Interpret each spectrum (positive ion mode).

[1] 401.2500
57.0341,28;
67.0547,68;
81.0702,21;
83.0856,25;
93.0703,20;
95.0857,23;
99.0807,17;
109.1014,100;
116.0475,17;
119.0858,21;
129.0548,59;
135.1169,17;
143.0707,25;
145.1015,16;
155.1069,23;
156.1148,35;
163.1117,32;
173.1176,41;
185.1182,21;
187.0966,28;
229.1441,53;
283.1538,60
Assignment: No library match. No confident formula. By mass alone: 173.1176 C9H17O3+, 163.1117 C11H15O+, 155.1069 C9H15O2+, 145.1015 C11H13+, 143.0707 C7H11O3+, 135.1169 C10H15+, 129.0548 C6H9O3+, 119.0858 C9H11+, 109.1014 C8H13+, 99.0807 C6H11O+, 95.0857 C7H11+, 93.0703 C7H9+, 83.0856 C6H11+, 81.0702 C6H9+, 67.0547 C5H7+, 57.0341 C3H5O+. Retention time: 4.5 min.

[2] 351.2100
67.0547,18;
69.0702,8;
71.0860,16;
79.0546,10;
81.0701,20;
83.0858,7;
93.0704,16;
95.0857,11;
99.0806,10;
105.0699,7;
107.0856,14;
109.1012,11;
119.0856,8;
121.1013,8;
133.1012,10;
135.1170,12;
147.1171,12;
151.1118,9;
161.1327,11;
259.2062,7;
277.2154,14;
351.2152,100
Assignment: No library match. No confident formula. By mass alone: 161.1327 C12H17+, 151.1118 C10H15O+, 147.1171 C11H15+, 135.1170 C10H15+, 133.1012 C10H13+, 121.1013 C9H13+, 119.0856 C9H11+, 109.1012 C8H13+, 107.0856 C8H11+, 105.0699 C8H9+, 99.0806 C6H11O+, 95.0857 C7H11+, 93.0704 C7H9+, 83.0858 C6H11+, 81.0701 C6H9+, 79.0546 C6H7+, 71.0860 C5H11+, 69.0702 C5H9+, 67.0547 C5H7+. Retention time: 4.8 min.

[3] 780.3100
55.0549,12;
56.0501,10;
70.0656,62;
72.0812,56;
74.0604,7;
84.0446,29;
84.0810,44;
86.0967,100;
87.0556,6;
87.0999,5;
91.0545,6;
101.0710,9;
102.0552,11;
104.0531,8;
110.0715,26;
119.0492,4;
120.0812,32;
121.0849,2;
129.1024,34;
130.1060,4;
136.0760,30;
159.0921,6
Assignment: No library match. No confident formula. By mass alone: 159.0921 C10H11N2+, 136.0760 C8H10NO+, 129.1024 C6H13N2O+, 120.0812 C8H10N+, 110.0715 C5H8N3+, 102.0552 C4H8NO2+, 101.0710 C4H9N2O+, 91.0545 C7H7+, 87.0556 C3H7N2O+, 86.0967 C5H12N+, 84.0810 C5H10N+, 84.0446 C4H6NO+, 74.0604 C3H8NO+, 72.0812 C4H10N+, 70.0656 C4H8N+, 56.0501 C3H6N+, 55.0549 C4H7+. Retention time: 4.8 min.

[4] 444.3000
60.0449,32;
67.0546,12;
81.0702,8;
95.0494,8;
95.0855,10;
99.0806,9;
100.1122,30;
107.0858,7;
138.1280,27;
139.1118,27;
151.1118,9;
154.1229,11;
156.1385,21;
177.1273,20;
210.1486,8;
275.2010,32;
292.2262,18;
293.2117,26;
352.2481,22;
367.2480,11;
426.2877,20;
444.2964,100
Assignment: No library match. No confident formula. By mass alone: 156.1385 C9H18NO+, 154.1229 C9H16NO+, 151.1118 C10H15O+, 139.1118 C9H15O+, 138.1280 C9H16N+, 107.0858 C8H11+, 100.1122 C6H14N+, 99.0806 C6H11O+, 95.0855 C7H11+, 95.0494 C6H7O+, 81.0702 C6H9+, 67.0546 C5H7+, 60.0449 C2H6NO+. Retention time: 4.8 min.

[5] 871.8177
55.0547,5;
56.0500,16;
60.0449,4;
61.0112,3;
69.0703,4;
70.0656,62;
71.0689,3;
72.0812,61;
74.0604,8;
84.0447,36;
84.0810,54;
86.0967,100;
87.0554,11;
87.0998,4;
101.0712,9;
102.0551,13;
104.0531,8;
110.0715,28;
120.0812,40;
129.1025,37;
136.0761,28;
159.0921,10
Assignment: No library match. No confident formula. By mass alone: 159.0921 C10H11N2+, 136.0761 C8H10NO+, 129.1025 C6H13N2O+, 120.0812 C8H10N+, 110.0715 C5H8N3+, 102.0551 C4H8NO2+, 101.0712 C4H9N2O+, 87.0554 C3H7N2O+, 86.0967 C5H12N+, 84.0810 C5H10N+, 84.0447 C4H6NO+, 74.0604 C3H8NO+, 72.0812 C4H10N+, 70.0656 C4H8N+, 56.0500 C3H6N+. Retention time: 5.0 min.

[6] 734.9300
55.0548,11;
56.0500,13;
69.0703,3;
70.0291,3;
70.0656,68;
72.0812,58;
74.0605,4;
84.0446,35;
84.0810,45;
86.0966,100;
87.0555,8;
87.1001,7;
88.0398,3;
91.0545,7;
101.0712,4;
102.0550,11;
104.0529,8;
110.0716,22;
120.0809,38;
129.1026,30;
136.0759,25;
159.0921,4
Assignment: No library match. No confident formula. By mass alone: 136.0759 C8H10NO+, 129.1026 C6H13N2O+, 120.0809 C8H10N+, 110.0716 C5H8N3+, 102.0550 C4H8NO2+, 91.0545 C7H7+, 87.0555 C3H7N2O+, 86.0966 C5H12N+, 84.0810 C5H10N+, 84.0446 C4H6NO+, 72.0812 C4H10N+, 70.0656 C4H8N+, 56.0500 C3H6N+, 55.0548 C4H7+. Retention time: 5.0 min.

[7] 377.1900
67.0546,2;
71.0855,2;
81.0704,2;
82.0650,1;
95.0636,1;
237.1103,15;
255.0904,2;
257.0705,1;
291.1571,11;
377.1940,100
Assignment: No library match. No confident formula. By mass alone: 82.0650 C5H8N+, 81.0704 C6H9+, 71.0855 C5H11+, 67.0546 C5H7+. Retention time: 5.1 min.

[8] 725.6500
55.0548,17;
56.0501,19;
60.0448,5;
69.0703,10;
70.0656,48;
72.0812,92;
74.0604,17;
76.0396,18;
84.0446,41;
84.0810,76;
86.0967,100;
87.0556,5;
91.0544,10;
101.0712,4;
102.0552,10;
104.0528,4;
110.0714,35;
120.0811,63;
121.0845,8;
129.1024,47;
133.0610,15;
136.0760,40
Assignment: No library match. No confident formula. By mass alone: 136.0760 C8H10NO+, 129.1024 C6H13N2O+, 120.0811 C8H10N+, 110.0714 C5H8N3+, 102.0552 C4H8NO2+, 91.0544 C7H7+, 87.0556 C3H7N2O+, 86.0967 C5H12N+, 84.0810 C5H10N+, 84.0446 C4H6NO+, 76.0396 C2H6NO2+, 74.0604 C3H8NO+, 72.0812 C4H10N+, 70.0656 C4H8N+, 69.0703 C5H9+, 56.0501 C3H6N+, 55.0548 C4H7+. Retention time: 5.2 min.

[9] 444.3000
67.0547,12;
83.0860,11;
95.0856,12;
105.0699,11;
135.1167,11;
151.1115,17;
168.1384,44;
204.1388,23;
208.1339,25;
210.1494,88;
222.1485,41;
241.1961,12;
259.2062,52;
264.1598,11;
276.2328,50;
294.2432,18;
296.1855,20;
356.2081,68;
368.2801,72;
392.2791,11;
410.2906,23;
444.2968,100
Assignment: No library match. No confident formula. By mass alone: 168.1384 C10H18NO+, 135.1167 C10H15+, 105.0699 C8H9+, 95.0856 C7H11+, 83.0860 C6H11+, 67.0547 C5H7+. Retention time: 5.4 min.

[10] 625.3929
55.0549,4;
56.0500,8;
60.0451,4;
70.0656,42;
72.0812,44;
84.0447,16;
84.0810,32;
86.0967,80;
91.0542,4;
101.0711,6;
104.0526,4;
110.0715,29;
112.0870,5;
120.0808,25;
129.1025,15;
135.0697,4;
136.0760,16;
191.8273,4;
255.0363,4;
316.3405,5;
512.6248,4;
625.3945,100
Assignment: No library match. Candidate ion formulas, none certain: C30H53N6O8+ 0.23. By mass alone: 136.0760 C8H10NO+, 129.1025 C6H13N2O+, 120.0808 C8H10N+, 112.0870 C5H10N3+, 110.0715 C5H8N3+, 101.0711 C4H9N2O+, 86.0967 C5H12N+, 84.0810 C5H10N+, 84.0447 C4H6NO+, 72.0812 C4H10N+, 70.0656 C4H8N+, 56.0500 C3H6N+. Retention time: 5.4 min.

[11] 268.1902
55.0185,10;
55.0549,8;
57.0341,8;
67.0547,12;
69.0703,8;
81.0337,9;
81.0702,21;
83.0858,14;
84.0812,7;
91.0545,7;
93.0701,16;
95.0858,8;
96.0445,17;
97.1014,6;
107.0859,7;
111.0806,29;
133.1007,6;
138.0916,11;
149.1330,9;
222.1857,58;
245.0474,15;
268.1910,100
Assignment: Ion C15H26NO3+, likely [M+H]+ of C15H25NO3; structure open. (p = 0.75). Retention time: 5.4 min.
Peaks:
  55.0185 C3H3O+
  55.0549 C4H7+
  57.0341 C3H5O+
  67.0547 C5H7+
  69.0703 C5H9+
  81.0337 C5H5O+
  81.0702 C6H9+
  83.0858 C6H11+
  84.0812 C5H10N+
  91.0545 C7H7+
  93.0701 C7H9+
  95.0858 C7H11+
  96.0445 C5H6NO+
  97.1014 C7H13+
  107.0859 C8H11+
  111.0806 C7H11O+
  133.1007 C10H13+
  138.0916 C8H12NO+
  149.1330 C11H17+
  222.1857 C14H24NO+ loss of CH2O2
  268.1910 precursor

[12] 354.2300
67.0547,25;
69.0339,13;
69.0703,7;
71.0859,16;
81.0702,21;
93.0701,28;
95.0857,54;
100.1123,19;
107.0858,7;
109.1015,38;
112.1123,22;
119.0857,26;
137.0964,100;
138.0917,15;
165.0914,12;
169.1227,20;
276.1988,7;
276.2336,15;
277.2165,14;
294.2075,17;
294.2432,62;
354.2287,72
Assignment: Best ion formula, uncertain: C19H32NO5+. (p = 0.67). Retention time: 5.5 min.
Peaks:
  67.0547 C5H7+
  69.0339 C4H5O+
  69.0703 C5H9+
  71.0859 C5H11+
  81.0702 C6H9+
  93.0701 C7H9+
  95.0857 C7H11+
  100.1123 C6H14N+
  107.0858 C8H11+
  109.1015 C8H13+
  112.1123 C7H14N+
  119.0857 C9H11+
  137.0964 C9H13O+
  138.0917 C8H12NO+
  165.0914 C10H13O2+
  169.1227 C10H17O2+
  276.2336 C18H30NO+ loss of CH2O4
  277.2165 C18H29O2+ loss of CH3NO3
  294.2075 C17H28NO3+ loss of C2H4O2
  354.2287 precursor

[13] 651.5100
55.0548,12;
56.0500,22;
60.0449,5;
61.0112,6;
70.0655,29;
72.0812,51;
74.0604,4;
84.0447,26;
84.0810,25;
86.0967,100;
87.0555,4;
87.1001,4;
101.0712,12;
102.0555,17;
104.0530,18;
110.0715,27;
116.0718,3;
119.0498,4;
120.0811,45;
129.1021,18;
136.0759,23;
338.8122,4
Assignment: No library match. No confident formula. By mass alone: 136.0759 C8H10NO+, 129.1021 C6H13N2O+, 120.0811 C8H10N+, 110.0715 C5H8N3+, 102.0555 C4H8NO2+, 101.0712 C4H9N2O+, 86.0967 C5H12N+, 84.0810 C5H10N+, 84.0447 C4H6NO+, 72.0812 C4H10N+, 70.0655 C4H8N+, 60.0449 C2H6NO+, 56.0500 C3H6N+, 55.0548 C4H7+. Retention time: 5.5 min.

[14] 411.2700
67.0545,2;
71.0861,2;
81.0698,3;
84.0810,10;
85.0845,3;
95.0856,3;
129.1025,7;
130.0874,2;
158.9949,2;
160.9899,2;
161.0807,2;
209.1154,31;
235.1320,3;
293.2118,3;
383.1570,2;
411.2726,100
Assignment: Best ion formula, uncertain: C19H41NO6P+. What was isolated is the M+1 isotope of that ion. Retention time: 5.7 min.

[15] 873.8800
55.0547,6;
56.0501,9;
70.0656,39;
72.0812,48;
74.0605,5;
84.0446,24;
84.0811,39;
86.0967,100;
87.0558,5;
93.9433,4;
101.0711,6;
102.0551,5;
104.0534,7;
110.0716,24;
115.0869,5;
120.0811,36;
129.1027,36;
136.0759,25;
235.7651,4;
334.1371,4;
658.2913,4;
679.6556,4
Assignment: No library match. No confident formula. By mass alone: 136.0759 C8H10NO+, 129.1027 C6H13N2O+, 120.0811 C8H10N+, 110.0716 C5H8N3+, 101.0711 C4H9N2O+, 87.0558 C3H7N2O+, 86.0967 C5H12N+, 84.0811 C5H10N+, 84.0446 C4H6NO+, 74.0605 C3H8NO+, 72.0812 C4H10N+, 70.0656 C4H8N+, 56.0501 C3H6N+, 55.0547 C4H7+. Retention time: 5.7 min.

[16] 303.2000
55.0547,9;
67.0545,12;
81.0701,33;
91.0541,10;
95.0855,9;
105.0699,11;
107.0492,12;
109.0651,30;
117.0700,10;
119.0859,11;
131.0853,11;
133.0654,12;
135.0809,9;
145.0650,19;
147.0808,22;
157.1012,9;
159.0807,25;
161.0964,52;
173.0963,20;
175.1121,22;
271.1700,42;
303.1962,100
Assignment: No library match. No confident formula. By mass alone: 95.0855 C7H11+, 91.0541 C7H7+, 81.0701 C6H9+, 67.0545 C5H7+, 55.0547 C4H7+. Retention time: 5.8 min.

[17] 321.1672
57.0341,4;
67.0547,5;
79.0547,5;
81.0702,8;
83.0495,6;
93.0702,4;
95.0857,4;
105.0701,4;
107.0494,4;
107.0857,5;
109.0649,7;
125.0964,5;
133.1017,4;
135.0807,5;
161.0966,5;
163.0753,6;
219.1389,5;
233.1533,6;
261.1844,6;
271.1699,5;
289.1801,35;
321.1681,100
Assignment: Composition C16H26NaO5+; not identified further. This ion alone may not settle the call. (p = 0.95). Retention time: 6.0 min.
Peaks:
  57.0341 C3H5O+
  67.0547 C5H7+
  79.0547 C6H7+
  81.0702 C6H9+
  83.0495 C5H7O+
  93.0702 C7H9+
  95.0857 C7H11+
  105.0701 C8H9+
  107.0494 C7H7O+
  107.0857 C8H11+
  109.0649 C7H9O+
  125.0964 C8H13O+
  133.1017 C10H13+
  135.0807 C9H11O+
  161.0966 C11H13O+
  163.0753 C10H11O2+
  219.1389 C14H19O2+
  233.1533 C15H21O2+ loss of CH5NaO3
  321.1681 precursor

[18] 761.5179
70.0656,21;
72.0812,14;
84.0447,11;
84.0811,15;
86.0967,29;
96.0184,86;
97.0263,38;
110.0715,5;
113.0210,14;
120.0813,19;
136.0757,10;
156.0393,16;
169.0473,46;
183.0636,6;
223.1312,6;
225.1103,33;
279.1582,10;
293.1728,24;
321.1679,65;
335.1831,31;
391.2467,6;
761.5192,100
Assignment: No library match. No confident formula. By mass alone: 136.0757 C8H10NO+, 120.0813 C8H10N+, 110.0715 C5H8N3+, 86.0967 C5H12N+, 84.0811 C5H10N+, 84.0447 C4H6NO+, 72.0812 C4H10N+, 70.0656 C4H8N+. Retention time: 6.0 min.

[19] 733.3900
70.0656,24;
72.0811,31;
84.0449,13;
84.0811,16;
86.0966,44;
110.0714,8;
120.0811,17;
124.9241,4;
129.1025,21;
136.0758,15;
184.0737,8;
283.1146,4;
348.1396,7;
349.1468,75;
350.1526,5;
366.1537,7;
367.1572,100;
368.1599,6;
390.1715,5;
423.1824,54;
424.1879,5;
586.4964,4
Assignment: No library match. No confident formula. By mass alone: 136.0758 C8H10NO+, 129.1025 C6H13N2O+, 120.0811 C8H10N+, 110.0714 C5H8N3+, 86.0966 C5H12N+, 84.0811 C5H10N+, 84.0449 C4H6NO+, 72.0811 C4H10N+, 70.0656 C4H8N+. Retention time: 6.1 min.

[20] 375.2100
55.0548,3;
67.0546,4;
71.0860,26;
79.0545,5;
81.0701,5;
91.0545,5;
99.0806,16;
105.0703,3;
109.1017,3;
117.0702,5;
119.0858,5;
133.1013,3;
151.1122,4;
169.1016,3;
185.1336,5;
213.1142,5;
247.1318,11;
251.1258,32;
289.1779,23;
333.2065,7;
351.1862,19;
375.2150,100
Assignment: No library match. No confident formula. By mass alone: 169.1016 C13H13+, 151.1122 C10H15O+, 133.1013 C10H13+, 119.0858 C9H11+, 117.0702 C9H9+, 109.1017 C8H13+, 105.0703 C8H9+, 99.0806 C6H11O+, 91.0545 C7H7+, 81.0701 C6H9+, 79.0545 C6H7+, 71.0860 C5H11+, 67.0546 C5H7+, 55.0548 C4H7+. Retention time: 6.1 min.

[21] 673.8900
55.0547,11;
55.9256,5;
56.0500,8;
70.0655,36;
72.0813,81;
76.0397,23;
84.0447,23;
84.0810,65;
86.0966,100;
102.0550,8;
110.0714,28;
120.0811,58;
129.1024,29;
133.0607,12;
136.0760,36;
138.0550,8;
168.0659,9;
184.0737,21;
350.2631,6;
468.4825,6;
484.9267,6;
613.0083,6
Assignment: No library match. No confident formula. By mass alone: 168.0659 C8H10NO3+, 138.0550 C7H8NO2+, 136.0760 C8H10NO+, 129.1024 C6H13N2O+, 120.0811 C8H10N+, 110.0714 C5H8N3+, 102.0550 C4H8NO2+, 86.0966 C5H12N+, 84.0810 C5H10N+, 84.0447 C4H6NO+, 76.0397 C2H6NO2+, 72.0813 C4H10N+, 70.0655 C4H8N+, 56.0500 C3H6N+, 55.0547 C4H7+. Retention time: 6.1 min.

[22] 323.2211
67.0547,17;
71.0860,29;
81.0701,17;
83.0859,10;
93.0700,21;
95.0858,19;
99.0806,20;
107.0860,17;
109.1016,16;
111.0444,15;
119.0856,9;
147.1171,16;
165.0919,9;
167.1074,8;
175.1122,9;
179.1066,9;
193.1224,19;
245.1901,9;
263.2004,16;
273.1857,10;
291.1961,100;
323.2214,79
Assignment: Ion C19H31O4+, likely [M+H]+ of C19H30O4; structure open. (p = 0.79). Retention time: 6.2 min.
Peaks:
  67.0547 C5H7+
  71.0860 C5H11+
  81.0701 C6H9+
  83.0859 C6H11+
  93.0700 C7H9+
  95.0858 C7H11+
  99.0806 C6H11O+
  107.0860 C8H11+
  109.1016 C8H13+
  111.0444 C6H7O2+
  119.0856 C9H11+
  147.1171 C11H15+
  165.0919 C10H13O2+
  167.1074 C10H15O2+
  175.1122 C12H15O+
  179.1066 C11H15O2+
  193.1224 C12H17O2+
  245.1901 C17H25O+ loss of C2H6O3
  263.2004 C17H27O2+ loss of C2H4O2
  273.1857 C18H25O2+ loss of CH6O2
  291.1961 C18H27O3+ loss of CH4O
  323.2214 precursor

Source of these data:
Species: Mus musculus
MS platform: Q Exactive
Method: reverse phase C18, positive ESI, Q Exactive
Extract: methanol-water (1:1)
Dataset: ABX 3D Mouse Plates 1-16
Tags: 3DMouse
